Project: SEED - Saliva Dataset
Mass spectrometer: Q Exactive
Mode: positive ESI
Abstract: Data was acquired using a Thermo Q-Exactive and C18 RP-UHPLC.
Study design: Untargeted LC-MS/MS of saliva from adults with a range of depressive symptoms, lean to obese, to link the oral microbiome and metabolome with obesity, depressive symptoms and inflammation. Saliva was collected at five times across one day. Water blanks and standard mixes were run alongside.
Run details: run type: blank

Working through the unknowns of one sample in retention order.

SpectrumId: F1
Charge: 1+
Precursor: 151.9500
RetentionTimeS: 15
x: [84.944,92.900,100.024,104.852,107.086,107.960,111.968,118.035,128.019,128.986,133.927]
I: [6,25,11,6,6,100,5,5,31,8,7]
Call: Neutral losses: CO2 to 107.960. No confident formula. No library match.

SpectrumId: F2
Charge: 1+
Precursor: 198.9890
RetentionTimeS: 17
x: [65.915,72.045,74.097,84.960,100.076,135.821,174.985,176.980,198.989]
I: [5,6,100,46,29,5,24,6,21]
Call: No confident formula. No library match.

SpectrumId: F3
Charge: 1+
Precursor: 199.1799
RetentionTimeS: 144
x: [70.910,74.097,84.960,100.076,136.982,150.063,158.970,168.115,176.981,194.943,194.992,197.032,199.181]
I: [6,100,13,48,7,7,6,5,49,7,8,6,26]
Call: Ion formula probably C11H23N2O+. This spectrum alone may not be enough to confirm it. (p = 0.84).
Candidates for C11H22N2O [M+H]+, with the chance of each: 3-cyclohexyl-1,1-diethylurea, CCN(CC)C(=O)NC1CCCCC1, p=0.15 | none of these, p=0.85

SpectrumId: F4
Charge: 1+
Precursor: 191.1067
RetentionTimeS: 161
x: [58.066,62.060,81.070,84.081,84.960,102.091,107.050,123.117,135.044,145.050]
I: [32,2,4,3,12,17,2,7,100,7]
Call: Neutral losses: C4H8 to 135.044. Ion formula probably C12H15O2+. (p = 0.83)

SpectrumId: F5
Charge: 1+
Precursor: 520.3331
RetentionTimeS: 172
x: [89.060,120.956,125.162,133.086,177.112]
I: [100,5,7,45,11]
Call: Likely undecaethylene glycol, OCCOCCOCCOCCOCCOCCOCCOCCOCCOCCOCCO (C22H46O12, [M+NH4]+). Class: Organooxygen compounds. (p = 0.89).
Candidates for C22H46O12 [M+NH4]+, with the chance of each: undecaethylene glycol, OCCOCCOCCOCCOCCOCCOCCOCCOCCOCCOCCO, p=0.89 | none of these, p=0.11

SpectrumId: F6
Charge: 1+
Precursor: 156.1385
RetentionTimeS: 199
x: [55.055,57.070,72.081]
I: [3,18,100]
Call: C9H18NO+; most likely C9H17NO as [M+H]+. No structure assigned. (p = 0.72)

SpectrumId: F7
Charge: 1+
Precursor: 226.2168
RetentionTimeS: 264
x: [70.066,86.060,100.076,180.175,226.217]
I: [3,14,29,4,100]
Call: Neutral losses: C2H6O to 180.175. C14H28NO+; most likely C14H27NO as [M+H]+. No structure assigned. (p = 0.81)

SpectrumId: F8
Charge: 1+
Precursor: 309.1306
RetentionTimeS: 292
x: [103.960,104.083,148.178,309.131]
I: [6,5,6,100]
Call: Ion formula probably C14H22NaO6+. Another ion of the same compound would help confirm this.

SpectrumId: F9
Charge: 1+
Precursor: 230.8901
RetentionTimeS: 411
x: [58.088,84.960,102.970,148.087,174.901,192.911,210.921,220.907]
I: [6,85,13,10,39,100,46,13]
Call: Reads as inorganic or metal-containing ion. (p = 0.80)

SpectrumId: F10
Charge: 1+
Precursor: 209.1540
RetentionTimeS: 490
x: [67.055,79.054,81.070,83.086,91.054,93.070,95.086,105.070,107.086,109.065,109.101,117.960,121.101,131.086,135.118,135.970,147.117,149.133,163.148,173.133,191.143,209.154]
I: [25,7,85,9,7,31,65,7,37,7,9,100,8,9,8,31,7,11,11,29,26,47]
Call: Neutral losses: H2O to 191.143, 2 H2O to 173.133, CH2O2 to 163.148, C2H4O2 to 149.133. The ion is C13H21O2+. (p = 1.00)

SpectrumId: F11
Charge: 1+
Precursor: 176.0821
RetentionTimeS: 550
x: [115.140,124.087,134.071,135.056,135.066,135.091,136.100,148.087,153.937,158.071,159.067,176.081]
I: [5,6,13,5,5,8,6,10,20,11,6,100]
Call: Neutral losses: H2O to 158.071, CO to 148.087, C2H2O to 134.071. C9H10N3O+; most likely C9H9N3O as [M+H]+. No structure assigned.

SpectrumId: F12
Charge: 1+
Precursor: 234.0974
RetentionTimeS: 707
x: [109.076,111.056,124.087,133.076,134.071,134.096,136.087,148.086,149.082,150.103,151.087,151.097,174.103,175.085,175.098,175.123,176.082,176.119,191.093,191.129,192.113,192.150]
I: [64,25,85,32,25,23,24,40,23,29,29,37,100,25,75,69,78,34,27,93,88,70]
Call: The ion is C9H16NO6+. A better scan would help confirm this.
